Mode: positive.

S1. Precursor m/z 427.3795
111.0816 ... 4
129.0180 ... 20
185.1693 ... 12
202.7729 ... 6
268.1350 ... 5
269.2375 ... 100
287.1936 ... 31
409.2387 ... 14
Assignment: Tentative composition C26H51O4+. This scan alone may not settle the call. Much of the strong signal is not assigned to this ion. Eluted at 32 s.

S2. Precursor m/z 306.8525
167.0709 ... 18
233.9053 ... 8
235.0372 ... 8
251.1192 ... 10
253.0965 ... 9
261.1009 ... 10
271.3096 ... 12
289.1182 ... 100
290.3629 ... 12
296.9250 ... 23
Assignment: Reads as inorganic or metal-containing ion. This scan alone may not settle the call. Eluted at 33 s.

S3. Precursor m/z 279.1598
108.9199 ... 8
149.0237 ... 100 C8H5O3+
207.8654 ... 8
Assignment: Ion C16H23O4+, likely [M+H]+ of C16H22O4; structure open. Eluted at 62 s.
Chance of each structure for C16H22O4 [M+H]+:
  Diisobutyl phthalate, CC(C)COC(=O)c1ccccc1C(=O)OCC(C)C: 30%
  Dibutyl phthalate, CCCCOC(=O)c1ccccc1C(=O)OCCCC: 7%
  Octyl hydrogen phthalate, CCCCCCCCOC(=O)c1ccccc1C(=O)O: 5%
  other: 58%

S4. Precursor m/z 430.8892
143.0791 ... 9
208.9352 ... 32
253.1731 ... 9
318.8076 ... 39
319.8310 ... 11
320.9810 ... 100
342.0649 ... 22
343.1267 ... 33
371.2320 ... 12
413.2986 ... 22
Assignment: Reads as inorganic or metal-containing ion. This scan alone may not settle the call. Eluted at 77 s.

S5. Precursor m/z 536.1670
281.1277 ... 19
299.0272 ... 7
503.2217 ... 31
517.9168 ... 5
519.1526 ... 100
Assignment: Reads as siloxane background ion. This scan alone may not settle the call. Eluted at 86 s.

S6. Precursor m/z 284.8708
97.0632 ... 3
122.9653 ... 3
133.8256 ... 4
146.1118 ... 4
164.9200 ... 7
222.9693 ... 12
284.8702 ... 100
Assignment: Reads as inorganic or metal-containing ion. Eluted at 87 s.

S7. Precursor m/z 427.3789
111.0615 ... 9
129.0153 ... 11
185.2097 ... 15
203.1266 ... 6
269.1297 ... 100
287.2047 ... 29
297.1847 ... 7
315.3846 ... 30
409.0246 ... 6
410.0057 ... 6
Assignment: Tentative composition C26H51O4+. This scan alone may not settle the call. Much of the strong signal is not assigned to this ion. Eluted at 95 s.

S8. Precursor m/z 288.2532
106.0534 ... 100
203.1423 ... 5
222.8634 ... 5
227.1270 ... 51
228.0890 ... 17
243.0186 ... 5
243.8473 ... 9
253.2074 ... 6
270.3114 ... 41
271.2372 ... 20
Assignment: Tentative composition C16H34NO3+. This scan alone may not settle the call. Much of the strong signal is not assigned to this ion. Eluted at 96 s.

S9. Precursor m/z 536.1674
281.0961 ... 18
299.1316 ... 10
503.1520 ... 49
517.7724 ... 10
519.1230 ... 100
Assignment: Reads as siloxane background ion. This scan alone may not settle the call. Eluted at 144 s.

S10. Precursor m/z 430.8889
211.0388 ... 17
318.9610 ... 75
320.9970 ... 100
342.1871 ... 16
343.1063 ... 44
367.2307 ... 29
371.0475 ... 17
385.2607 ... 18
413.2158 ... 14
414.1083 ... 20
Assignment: Reads as inorganic or metal-containing ion. This scan alone may not settle the call. Eluted at 144 s.

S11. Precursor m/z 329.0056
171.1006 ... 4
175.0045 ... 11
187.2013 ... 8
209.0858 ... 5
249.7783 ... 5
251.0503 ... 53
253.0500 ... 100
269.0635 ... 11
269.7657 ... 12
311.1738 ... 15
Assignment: Reads as inorganic or metal-containing ion. This scan alone may not settle the call. Eluted at 145 s.

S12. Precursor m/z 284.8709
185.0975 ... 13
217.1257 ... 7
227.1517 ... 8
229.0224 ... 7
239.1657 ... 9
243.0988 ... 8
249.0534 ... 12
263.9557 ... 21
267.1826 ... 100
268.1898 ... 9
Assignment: Reads as inorganic or metal-containing ion. This scan alone may not settle the call. Eluted at 150 s.

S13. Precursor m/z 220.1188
90.0547 ... 3 C3H8NO2+
98.0238 ... 2 C4H4NO2+
116.0343 ... 9 C4H6NO3+
124.0761 ... 2 C7H10NO+ (C2H8O4 lost)
174.0915 ... 7
174.1125 ... 3 C8H16NO3+ (CH2O2 lost)
184.0971 ... 23 C9H14NO3+ (2 H2O lost)
202.0325 ... 20
202.1078 ... 47 C9H16NO4+ (H2O lost)
220.1186 ... 100 C9H18NO5+ precursor
Assignment: Tentatively pantothenic acid, CC(C)(CO)C(O)C(=O)NCCC(=O)O (C9H17NO5, [M+H]+). Eluted at 163 s.
Chance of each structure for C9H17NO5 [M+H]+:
  pantothenic acid, CC(C)(CO)C(O)C(=O)NCCC(=O)O: 52%
  other: 48%

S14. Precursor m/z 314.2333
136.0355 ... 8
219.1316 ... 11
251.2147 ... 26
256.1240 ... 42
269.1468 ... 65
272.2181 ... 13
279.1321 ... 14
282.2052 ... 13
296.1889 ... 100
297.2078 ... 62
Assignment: Tentative composition C17H32NO4+. Much of the strong signal is not assigned to this ion. Eluted at 170 s.

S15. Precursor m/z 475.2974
122.0601 ... 13
134.0602 ... 21
148.0760 ... 14
151.0993 ... 9
216.1227 ... 6
251.0470 ... 39 C12H12O4P+
307.1098 ... 100 C16H20O4P+
326.0598 ... 21
354.0898 ... 6
363.1723 ... 91 C20H28O4P+
Assignment: Tentative composition C28H44O4P+. This spectrum alone may not be enough to confirm it. Eluted at 172 s.
Chance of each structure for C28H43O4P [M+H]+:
  bis(2,4-ditert-butylphenyl) hydrogen phosphate, CC(C)(C)c1ccc(OP(=O)(O)Oc2ccc(C(C)(C)C)cc2C(C)(C)C)c(C(C)(C)C)c1: 22%
  bis(3,5-ditert-butyl-4-hydroxyphenyl)phosphinic acid, CC(C)(C)c1cc(P(=O)(O)c2cc(C(C)(C)C)c(O)c(C(C)(C)C)c2)cc(C(C)(C)C)c1O: 4%
  CC(C)(C)c1cc(-c2cc(C(C)(C)C)cc(C(C)(C)C)c2OP(O)O)c(O)c(C(C)(C)C)c1: 3%
  bis(3,5-ditert-butylphenyl) hydrogen phosphate, CC(C)(C)c1cc(OP(=O)(O)Oc2cc(C(C)(C)C)cc(C(C)(C)C)c2)cc(C(C)(C)C)c1: 3%
  other: 68%

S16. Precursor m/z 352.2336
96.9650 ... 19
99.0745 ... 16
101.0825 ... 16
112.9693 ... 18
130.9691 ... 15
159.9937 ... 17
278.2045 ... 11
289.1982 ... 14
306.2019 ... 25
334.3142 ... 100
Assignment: Composition C16H34NO7+; not identified further. This scan alone may not settle the call. Much of the strong signal is not assigned to this ion. Eluted at 177 s.

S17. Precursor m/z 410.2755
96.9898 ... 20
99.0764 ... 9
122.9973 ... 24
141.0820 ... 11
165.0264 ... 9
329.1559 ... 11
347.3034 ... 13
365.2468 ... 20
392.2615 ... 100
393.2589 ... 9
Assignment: Tentative composition C19H40NO8+. This scan alone may not settle the call. Much of the strong signal is not assigned to this ion. Eluted at 178 s.

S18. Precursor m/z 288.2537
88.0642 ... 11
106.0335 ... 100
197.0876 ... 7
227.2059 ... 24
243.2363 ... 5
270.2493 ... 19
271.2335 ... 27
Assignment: Tentative composition C16H34NO3+. Much of the strong signal is not assigned to this ion. Eluted at 180 s.

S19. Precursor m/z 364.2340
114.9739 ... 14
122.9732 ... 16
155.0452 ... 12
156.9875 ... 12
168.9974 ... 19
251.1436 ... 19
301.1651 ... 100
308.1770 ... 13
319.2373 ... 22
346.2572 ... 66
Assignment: Composition C17H34NO7+; not identified further. This scan alone may not settle the call. Much of the strong signal is not assigned to this ion. Eluted at 182 s.

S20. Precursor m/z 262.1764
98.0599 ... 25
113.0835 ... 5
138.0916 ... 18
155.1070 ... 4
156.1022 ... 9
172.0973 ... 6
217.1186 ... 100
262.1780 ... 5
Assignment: Neutral losses: C2H7N to 217.1186. Ranked ion formulas (unconfirmed): C11H24N3O4+ (score 0.73, explains 94%). Under C11H24N3O4+: fragment formulas: 217.1186 C9H17N2O4+, 172.0973 C8H14NO3+, 156.1022 C8H14NO2+, 155.1070 C9H15O2+, 138.0916 C8H12NO+, 98.0599 C5H8NO+. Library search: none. Eluted at 186 s.

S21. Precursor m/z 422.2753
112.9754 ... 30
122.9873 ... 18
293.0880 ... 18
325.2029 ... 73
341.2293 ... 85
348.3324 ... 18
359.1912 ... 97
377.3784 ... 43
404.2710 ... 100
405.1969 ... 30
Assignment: Composition C20H40NO8+; not identified further. This scan alone may not settle the call. Eluted at 188 s.

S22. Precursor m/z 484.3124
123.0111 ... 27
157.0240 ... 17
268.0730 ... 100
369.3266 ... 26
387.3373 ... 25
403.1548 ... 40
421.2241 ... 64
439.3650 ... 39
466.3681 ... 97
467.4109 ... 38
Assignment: Tentative composition C22H46NO10+. This scan alone may not settle the call. Much of the strong signal is not assigned to this ion. Eluted at 190 s.

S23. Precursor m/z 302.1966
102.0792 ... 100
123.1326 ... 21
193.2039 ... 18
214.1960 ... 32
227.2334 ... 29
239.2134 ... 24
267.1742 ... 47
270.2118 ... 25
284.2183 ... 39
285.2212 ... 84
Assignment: Tentative composition C15H28NO5+. Much of the strong signal is not assigned to this ion. Eluted at 196 s.

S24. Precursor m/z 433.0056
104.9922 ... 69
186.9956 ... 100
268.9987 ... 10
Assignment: Reads as salt cluster ion (C10H15O10Na6+). Eluted at 201 s.

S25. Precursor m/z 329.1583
123.0251 ... 10
137.0737 ... 26
181.1075 ... 29 C7H17O5+
183.2277 ... 11
195.1374 ... 26 C12H19O2+
197.1393 ... 15
247.1937 ... 9
251.1248 ... 16 C12H20NaO4+ (C2H6O3 lost)
253.0294 ... 20
255.1572 ... 100 C12H24NaO4+ (C2H2O3 lost)
Assignment: Tentative composition C14H26NaO7+. This scan alone may not settle the call. Eluted at 208 s.

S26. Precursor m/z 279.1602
136.1001 ... 9
149.0236 ... 100 C8H5O3+
186.9461 ... 9
248.9748 ... 27
Assignment: Tentative composition C16H23O4+. Eluted at 213 s.
Chance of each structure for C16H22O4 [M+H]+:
  Octyl hydrogen phthalate, CCCCCCCCOC(=O)c1ccccc1C(=O)O: 28%
  other: 72%

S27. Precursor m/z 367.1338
114.0373 ... 11 C5H8NS+
116.0707 ... 8 C5H10NO2+
160.0430 ... 100 C6H10NO2S+ (*C1NC(C(=O)O)C(C)(C)S1)
176.0711 ... 7 C10H10NO2+
200.0381 ... 8 C8H10NO3S+
203.0820 ... 8 C11H11N2O2+
217.0646 ... 64
220.0431 ... 30 C11H10NO2S+
234.0586 ... 9 C12H12NO2S+
335.1065 ... 12 C16H19N2O4S+ (CH4O lost)
Assignment: [M+H]+ of C17H22N2O5S, probably COC(=O)C(NC(=O)Cc1ccccc1)C1NC(C(=O)O)C(C)(C)S1. Eluted at 219 s.
Chance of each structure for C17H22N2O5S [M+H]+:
  COC(=O)C(NC(=O)Cc1ccccc1)C1NC(C(=O)O)C(C)(C)S1: 72%
  other: 28%

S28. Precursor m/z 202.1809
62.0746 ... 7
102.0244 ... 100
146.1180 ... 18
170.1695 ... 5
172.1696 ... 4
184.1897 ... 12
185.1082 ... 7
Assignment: Tentative composition C11H24NO2+. This scan alone may not settle the call. Much of the strong signal is not assigned to this ion. Eluted at 224 s.

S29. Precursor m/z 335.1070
217.0550 ... 100 C12H11NOS+•
220.0619 ... 12
317.2232 ... 27
Assignment: [M+H]+ of C16H18N2O4S; probably Penicillin G, CC1(C)SC2C(NC(=O)Cc3ccccc3)C(=O)N2C1C(=O)O or a near isomer. This scan alone may not settle the call. Eluted at 228 s.
Chance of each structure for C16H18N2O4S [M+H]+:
  Penicillin G, CC1(C)SC2C(NC(=O)Cc3ccccc3)C(=O)N2C1C(=O)O: 83%
  benzylpenicillenic acid, CC(C)(S)C(NC=C1N=C(Cc2ccccc2)OC1=O)C(=O)O: 3%
  other: 14%

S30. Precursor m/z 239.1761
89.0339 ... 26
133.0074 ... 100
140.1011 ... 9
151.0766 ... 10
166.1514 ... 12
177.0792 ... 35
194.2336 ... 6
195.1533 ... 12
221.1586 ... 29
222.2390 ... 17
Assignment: Tentative composition C13H23N2O2+. This scan alone may not settle the call. Much of the strong signal is not assigned to this ion. Eluted at 230 s.

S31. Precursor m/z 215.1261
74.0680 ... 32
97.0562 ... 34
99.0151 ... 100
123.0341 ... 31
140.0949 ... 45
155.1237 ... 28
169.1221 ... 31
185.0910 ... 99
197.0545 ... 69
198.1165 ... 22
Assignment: Neutral losses: C2H5NO2 to 140.0949. Formula: undetermined. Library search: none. Eluted at 232 s.

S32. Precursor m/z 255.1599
109.1012 ... 5 C8H13+
139.0756 ... 4 C8H11O2+
140.1436 ... 7
151.1485 ... 5 C11H19+
181.0840 ... 8
191.1433 ... 4 C13H19O+ (CH2O2 + H2O lost)
193.1590 ... 6 C13H21O+ (CH2O3 lost)
195.1382 ... 100 C12H19O2+ (C2H4O2 lost)
255.1564 ... 19 C14H23O4+ precursor
Assignment: Ion C14H23O4+, likely [M+H]+ of C14H22O4; structure open. Eluted at 232 s.

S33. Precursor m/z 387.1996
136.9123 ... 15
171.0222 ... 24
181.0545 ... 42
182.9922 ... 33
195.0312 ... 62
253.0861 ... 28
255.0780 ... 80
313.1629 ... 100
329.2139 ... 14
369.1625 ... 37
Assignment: Tentative composition C17H32NaO8+. This scan alone may not settle the call. Much of the strong signal is not assigned to this ion. Eluted at 242 s.

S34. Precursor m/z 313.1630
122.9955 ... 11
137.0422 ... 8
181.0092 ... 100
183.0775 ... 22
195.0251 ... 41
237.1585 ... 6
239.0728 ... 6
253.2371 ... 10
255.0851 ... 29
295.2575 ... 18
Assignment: Tentative composition C14H26NaO6+. This scan alone may not settle the call. Much of the strong signal is not assigned to this ion. Eluted at 243 s.

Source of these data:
Species: Homo sapiens
Instrument: LTQ Orbitrap Velos
Method: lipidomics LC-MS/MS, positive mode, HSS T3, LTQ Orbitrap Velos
Treatment: mock infection (no virus)
Material: primary lung fibroblasts
Time: 24 h
Title: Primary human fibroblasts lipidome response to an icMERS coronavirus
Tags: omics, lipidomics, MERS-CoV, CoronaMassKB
